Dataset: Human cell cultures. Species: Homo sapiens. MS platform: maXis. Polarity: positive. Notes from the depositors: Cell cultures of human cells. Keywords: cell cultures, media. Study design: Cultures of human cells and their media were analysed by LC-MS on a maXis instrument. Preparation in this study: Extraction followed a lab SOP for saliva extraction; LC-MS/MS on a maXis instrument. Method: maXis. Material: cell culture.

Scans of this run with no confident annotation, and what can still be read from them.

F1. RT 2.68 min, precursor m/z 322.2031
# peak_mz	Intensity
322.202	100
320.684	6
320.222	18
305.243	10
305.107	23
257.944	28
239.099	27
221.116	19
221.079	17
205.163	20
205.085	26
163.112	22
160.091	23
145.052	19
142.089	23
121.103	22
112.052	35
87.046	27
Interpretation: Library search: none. No formula scored well. Low-mass fragments fit 121.103 C9H13+, 87.046 C4H7O2+.

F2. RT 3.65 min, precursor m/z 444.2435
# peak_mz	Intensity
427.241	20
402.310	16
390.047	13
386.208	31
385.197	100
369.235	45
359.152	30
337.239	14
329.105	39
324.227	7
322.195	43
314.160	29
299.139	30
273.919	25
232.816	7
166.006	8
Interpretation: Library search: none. Ranked ion formulas (unconfirmed): C22H38NO6S+ (score 0.08, explains 74%).

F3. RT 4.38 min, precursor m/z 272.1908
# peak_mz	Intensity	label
257.003	12
255.158	100	C14H23O4+ (NH3 lost)
253.128	13
237.141	10
196.146	13
195.140	38	C12H19O2+ (C2H7NO2 lost)
167.132	20
157.097	23
136.022	12
Interpretation: Best ion formula, uncertain: C14H26NO4+. Confidence 0.59.

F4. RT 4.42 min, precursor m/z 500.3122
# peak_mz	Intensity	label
481.518	8
479.275	7
467.294	8
466.291	9
465.286	33
464.283	100	C26H42NO4S+ (2 H2O lost)
383.207	8	C24H31O2S+
339.267	11	C24H35O+
335.093	8
330.176	6	C16H28NO4S+
314.918	7
288.121	11
276.129	9	C12H22NO4S+
269.076	9
265.196	8	C20H25+
250.095	9
243.205	10
235.136	7
222.080	7
217.156	10
216.177	6
215.178	16	C16H23+
201.167	12
189.129	10	C13H17O+
185.130	10
177.132	7	C9H21OS+
175.150	8	C13H19+
126.029	11
Interpretation: Best ion formula, uncertain: C26H46NO6S+. Likely class: Steroids and steroid derivatives. Confidence 0.84.
Structure candidates for C26H45NO6S [M+H]+, most likely first: Taurodeoxycholic acid, CC(CCC(=O)NCCS(=O)(=O)O)C1CCC2C3CCC4CC(O)CCC4(C)C3CC(O)C12C (28%); CC(CCC(=O)NCCS(=O)(=O)O)C1CCC2C1C(C)CC1C2C(O)CC2CC(O)CCC21C (6%); none of these (66%)

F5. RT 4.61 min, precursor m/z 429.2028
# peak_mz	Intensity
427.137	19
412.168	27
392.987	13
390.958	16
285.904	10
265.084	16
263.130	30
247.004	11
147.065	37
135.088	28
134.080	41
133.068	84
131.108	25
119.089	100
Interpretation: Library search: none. No formula scored well. Low-mass fragments fit 134.080 C5H12NO3+.

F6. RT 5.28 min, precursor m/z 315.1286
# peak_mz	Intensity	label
313.184	9
313.130	27
290.093	18
255.110	17
199.945	20
151.129	3
149.059	100	C9H9O2+
Interpretation: [M+H]+ of C18H18O5; best candidate, uncertain: Diethylene glycol dibenzoate, O=C(OCCOCCOC(=O)c1ccccc1)c1ccccc1. A better scan would help confirm this. Confidence 0.56.
Structure candidates for C18H18O5 [M+H]+, most likely first: Diethylene glycol dibenzoate, O=C(OCCOCCOC(=O)c1ccccc1)c1ccccc1 (56%); none of these (44%)

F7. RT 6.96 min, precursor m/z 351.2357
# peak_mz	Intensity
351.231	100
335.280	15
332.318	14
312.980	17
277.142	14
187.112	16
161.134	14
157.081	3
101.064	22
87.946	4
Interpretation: Best ion formula, uncertain: C22H32NaO2+. This ion alone may not settle the call.

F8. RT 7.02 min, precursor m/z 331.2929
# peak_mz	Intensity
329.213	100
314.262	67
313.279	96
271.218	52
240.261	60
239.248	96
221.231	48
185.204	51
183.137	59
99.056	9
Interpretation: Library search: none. No formula scored well. Precursor loses H2O to 313.279. Low-mass fragments fit 99.056 C4H7N2O+.
